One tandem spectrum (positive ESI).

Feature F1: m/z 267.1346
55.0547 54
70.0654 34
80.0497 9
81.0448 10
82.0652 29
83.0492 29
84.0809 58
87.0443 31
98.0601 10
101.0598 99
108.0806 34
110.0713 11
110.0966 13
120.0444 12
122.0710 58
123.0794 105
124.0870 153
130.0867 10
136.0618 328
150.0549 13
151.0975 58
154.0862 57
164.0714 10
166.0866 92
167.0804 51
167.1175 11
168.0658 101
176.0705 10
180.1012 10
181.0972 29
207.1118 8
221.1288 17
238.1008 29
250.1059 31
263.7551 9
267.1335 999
Tentative composition C13H19N2O4+. A better scan would help confirm this. Eluted at 35 s.

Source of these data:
Organism or sample type: Mus musculus
MS platform: Q Exactive
Sample: sleep: ad libitum; time: surgery; latitude and longitude as deposited: 42.06 N, 87.67 W; strain: C57BL/6N; material: stool; method: C18 reverse phase, positive mode, Q Exactive; extract: methanol-water (1:1); treatment: BBS (control)
Title: ONR Primary - Stool
